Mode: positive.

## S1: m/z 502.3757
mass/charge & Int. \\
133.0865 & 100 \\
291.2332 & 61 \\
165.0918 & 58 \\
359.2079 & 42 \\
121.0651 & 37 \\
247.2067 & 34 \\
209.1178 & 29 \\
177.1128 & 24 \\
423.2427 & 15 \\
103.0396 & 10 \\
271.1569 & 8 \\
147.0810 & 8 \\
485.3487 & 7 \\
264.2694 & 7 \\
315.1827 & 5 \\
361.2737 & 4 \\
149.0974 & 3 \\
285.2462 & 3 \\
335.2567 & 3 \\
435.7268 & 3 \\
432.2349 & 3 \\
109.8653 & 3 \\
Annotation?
Tentatively CCCCCCCCCc1ccc(OCCOCCOCCOCCOCCOCCO)cc1 or a related isomer (C27H48O7, [M+NH4]+). Class: Benzene and substituted derivatives. (p = 0.51). Retention time: 399 s.
Peaks:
- 485.3487 C27H49O7+ (loss of NH3)
- 359.2079 C18H31O7+
- 315.1827 C16H27O6+
- 264.2694 C18H34N+
- 247.2067 C17H27O+
- 209.1178 C12H17O3+
- 165.0918 C10H13O2+
- 147.0810 C10H11O+
- 121.0651 C8H9O+
- 103.0396 C4H7O3+
Candidates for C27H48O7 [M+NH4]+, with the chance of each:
- CCCCCCCCCc1ccc(OCCOCCOCCOCCOCCOCCO)cc1, p=0.37
- CCCCCCC(C)(C)c1ccc(OCCOCCOCCOCCOCCOCCO)cc1, p=0.29
- CCC(C)CCC(CC)c1ccc(OCCOCCOCCOCCOCCOCCO)cc1, p=0.04
- other, p=0.30

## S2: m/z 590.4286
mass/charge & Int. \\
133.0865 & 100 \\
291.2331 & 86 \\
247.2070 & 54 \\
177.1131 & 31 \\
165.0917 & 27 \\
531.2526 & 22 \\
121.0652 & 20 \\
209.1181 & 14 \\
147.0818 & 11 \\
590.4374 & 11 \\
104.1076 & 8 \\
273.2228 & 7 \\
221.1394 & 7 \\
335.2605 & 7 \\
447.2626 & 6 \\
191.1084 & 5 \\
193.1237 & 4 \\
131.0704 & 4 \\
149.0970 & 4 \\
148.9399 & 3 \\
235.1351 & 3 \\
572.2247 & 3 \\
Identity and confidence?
Tentatively CCCCCCCCCc1ccc(OCCOCCOCCOCCOCCOCCOCCOCCO)cc1 or a related isomer (C31H56O9, [M+NH4]+). Class: Phenol ethers. (p = 0.52). Retention time: 404 s.
Peaks:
- 447.2626 C22H39O9+
- 291.2331 C19H31O2+
- 273.2228 C19H29O+
- 247.2070 C17H27O+
- 209.1181 C12H17O3+
- 191.1084 C12H15O2+
- 165.0917 C10H13O2+
- 147.0818 C10H11O+
- 121.0652 C8H9O+
Candidates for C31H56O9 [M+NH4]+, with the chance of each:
- CCCCCCCCCc1ccc(OCCOCCOCCOCCOCCOCCOCCOCCO)cc1, p=0.40
- CCCCCCC(C)(C)c1ccc(OCCOCCOCCOCCOCCOCCOCCOCCO)cc1, p=0.08
- CCCCC(CCCC)c1ccc(OCCOCCOCCOCCOCCOCCOCCOCCO)cc1, p=0.04
- CCC(C)CCC(CC)c1ccc(OCCOCCOCCOCCOCCOCCOCCOCCO)cc1, p=0.04
- other, p=0.44

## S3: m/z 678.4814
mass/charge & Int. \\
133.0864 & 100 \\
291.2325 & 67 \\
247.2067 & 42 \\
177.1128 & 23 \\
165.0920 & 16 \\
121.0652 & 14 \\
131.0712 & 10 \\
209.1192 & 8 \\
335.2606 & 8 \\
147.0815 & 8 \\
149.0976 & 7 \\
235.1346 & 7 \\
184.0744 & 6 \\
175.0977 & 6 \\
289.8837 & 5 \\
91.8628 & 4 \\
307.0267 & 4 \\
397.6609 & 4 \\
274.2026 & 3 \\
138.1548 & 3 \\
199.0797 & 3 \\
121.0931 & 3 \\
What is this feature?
Tentatively CCCCCCCCCc1ccc(OCCOCCOCCOCCOCCOCCOCCOCCOCCOCCO)cc1 or a related isomer (C35H64O11, [M+NH4]+). Class: Phenol ethers. (p = 0.52). Retention time: 404 s.
Peaks:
- 335.2606 C21H35O3+
- 291.2325 C19H31O2+
- 247.2067 C17H27O+
- 235.1346 C14H19O3+
- 209.1192 C12H17O3+
- 177.1128 C8H17O4+
- 175.0977 C8H15O4+
- 165.0920 C10H13O2+
- 149.0976 C10H13O+
- 147.0815 C10H11O+
- 133.0864 C6H13O3+
- 131.0712 C6H11O3+
- 121.0652 C8H9O+
Candidates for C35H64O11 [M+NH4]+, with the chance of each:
- CCCCCCCCCc1ccc(OCCOCCOCCOCCOCCOCCOCCOCCOCCOCCO)cc1, p=0.34
- CC(C)CC(C)CC(C)c1ccc(OCCOCCOCCOCCOCCOCCOCCOCCOCCOCCO)cc1, p=0.06
- CCC(C)CCC(CC)c1ccc(OCCOCCOCCOCCOCCOCCOCCOCCOCCOCCO)cc1, p=0.06
- CCCCCCC(C)(C)c1ccc(OCCOCCOCCOCCOCCOCCOCCOCCOCCOCCO)cc1, p=0.04
- CC(C)CCCCCCc1ccc(OCCOCCOCCOCCOCCOCCOCCOCCOCCOCCO)cc1, p=0.03
- other, p=0.47

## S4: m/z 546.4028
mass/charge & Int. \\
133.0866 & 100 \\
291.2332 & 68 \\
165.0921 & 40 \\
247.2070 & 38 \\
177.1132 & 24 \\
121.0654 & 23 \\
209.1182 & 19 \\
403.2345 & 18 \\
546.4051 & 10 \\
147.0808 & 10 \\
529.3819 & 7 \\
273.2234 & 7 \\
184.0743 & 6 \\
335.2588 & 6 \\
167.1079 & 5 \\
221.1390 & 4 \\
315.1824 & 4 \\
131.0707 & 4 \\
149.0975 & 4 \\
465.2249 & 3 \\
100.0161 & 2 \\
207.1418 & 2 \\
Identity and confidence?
Tentatively CCCCCCCCCc1ccc(OCCOCCOCCOCCOCCOCCOCCO)cc1 or a related isomer (C29H52O8, [M+NH4]+). (p = 0.51). Retention time: 405 s.
Peaks:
- 546.4051 C29H56NO8+ precursor
- 403.2345 C20H35O8+
- 291.2332 C19H31O2+
- 273.2234 C19H29O+
- 247.2070 C17H27O+
- 209.1182 C12H17O3+
- 167.1079 C10H15O2+
- 165.0921 C10H13O2+
- 147.0808 C10H11O+
- 121.0654 C8H9O+
Candidates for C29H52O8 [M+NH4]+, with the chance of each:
- CCCCCCCCCc1ccc(OCCOCCOCCOCCOCCOCCOCCO)cc1, p=0.21
- CCCCCCC(C)(C)c1ccc(OCCOCCOCCOCCOCCOCCOCCO)cc1, p=0.17
- other, p=0.62

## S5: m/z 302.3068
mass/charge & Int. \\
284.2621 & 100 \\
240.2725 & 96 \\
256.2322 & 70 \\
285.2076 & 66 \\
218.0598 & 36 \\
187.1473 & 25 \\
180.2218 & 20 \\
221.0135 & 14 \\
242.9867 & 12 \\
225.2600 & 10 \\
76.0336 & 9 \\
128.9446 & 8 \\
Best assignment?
The ion is C18H40NO2+. Much of the strong signal is not assigned to this ion. Retention time: 412 s.

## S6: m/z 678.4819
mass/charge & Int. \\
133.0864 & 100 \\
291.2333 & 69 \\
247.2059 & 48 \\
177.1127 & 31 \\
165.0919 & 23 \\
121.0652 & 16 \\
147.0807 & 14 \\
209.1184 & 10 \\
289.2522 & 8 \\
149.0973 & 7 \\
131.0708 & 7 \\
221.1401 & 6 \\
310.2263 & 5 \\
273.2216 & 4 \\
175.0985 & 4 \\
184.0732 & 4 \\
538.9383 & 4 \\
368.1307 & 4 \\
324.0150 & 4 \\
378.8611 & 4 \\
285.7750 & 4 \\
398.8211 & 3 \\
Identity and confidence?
Tentatively CCCCCCCCCc1ccc(OCCOCCOCCOCCOCCOCCOCCOCCOCCOCCO)cc1 or a related isomer (C35H64O11, [M+NH4]+). Class: Phenol ethers. (p = 0.52). Retention time: 415 s.
Peaks:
- 291.2333 C19H31O2+
- 273.2216 C19H29O+
- 247.2059 C17H27O+
- 221.1401 C10H21O5+
- 209.1184 C12H17O3+
- 177.1127 C8H17O4+
- 165.0919 C10H13O2+
- 149.0973 C10H13O+
- 147.0807 C10H11O+
- 133.0864 C6H13O3+
- 131.0708 C6H11O3+
- 121.0652 C8H9O+
Candidates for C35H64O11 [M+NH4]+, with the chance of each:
- CCCCCCCCCc1ccc(OCCOCCOCCOCCOCCOCCOCCOCCOCCOCCO)cc1, p=0.34
- CC(C)CC(C)CC(C)c1ccc(OCCOCCOCCOCCOCCOCCOCCOCCOCCOCCO)cc1, p=0.06
- CCC(C)CCC(CC)c1ccc(OCCOCCOCCOCCOCCOCCOCCOCCOCCOCCO)cc1, p=0.06
- CCCCCCC(C)(C)c1ccc(OCCOCCOCCOCCOCCOCCOCCOCCOCCOCCO)cc1, p=0.04
- CC(C)CCCCCCc1ccc(OCCOCCOCCOCCOCCOCCOCCOCCOCCOCCO)cc1, p=0.03
- other, p=0.47

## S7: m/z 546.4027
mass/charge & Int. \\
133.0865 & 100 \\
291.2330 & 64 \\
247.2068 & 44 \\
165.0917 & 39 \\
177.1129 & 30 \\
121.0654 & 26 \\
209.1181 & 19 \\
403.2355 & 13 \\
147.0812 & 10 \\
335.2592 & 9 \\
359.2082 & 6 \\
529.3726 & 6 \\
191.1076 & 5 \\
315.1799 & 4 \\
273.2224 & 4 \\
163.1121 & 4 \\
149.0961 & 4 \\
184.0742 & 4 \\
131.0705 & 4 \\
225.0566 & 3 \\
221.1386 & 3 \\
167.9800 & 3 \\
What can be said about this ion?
Tentatively CCCCCCCCCc1ccc(OCCOCCOCCOCCOCCOCCOCCO)cc1 or a related isomer (C29H52O8, [M+NH4]+). (p = 0.51). Retention time: 416 s.
Peaks:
- 403.2355 C20H35O8+
- 359.2082 C18H31O7+
- 291.2330 C19H31O2+
- 273.2224 C19H29O+
- 247.2068 C17H27O+
- 209.1181 C12H17O3+
- 191.1076 C12H15O2+
- 165.0917 C10H13O2+
- 147.0812 C10H11O+
- 121.0654 C8H9O+
Candidates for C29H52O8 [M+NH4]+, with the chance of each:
- CCCCCCCCCc1ccc(OCCOCCOCCOCCOCCOCCOCCO)cc1, p=0.21
- CCCCCCC(C)(C)c1ccc(OCCOCCOCCOCCOCCOCCOCCO)cc1, p=0.17
- other, p=0.62

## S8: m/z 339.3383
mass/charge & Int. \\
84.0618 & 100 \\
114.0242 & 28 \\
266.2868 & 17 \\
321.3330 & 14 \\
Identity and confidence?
Best ion formula, uncertain: C21H43N2O+. This scan alone may not settle the call. Much of the strong signal is not assigned to this ion. Retention time: 419 s.

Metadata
Species: Homo sapiens
Acquired on: LTQ Orbitrap Velos
Material: cells
Treatment: viral protein NSP11 plasmid
Time: 48 h
Strain: HEK293T
Study: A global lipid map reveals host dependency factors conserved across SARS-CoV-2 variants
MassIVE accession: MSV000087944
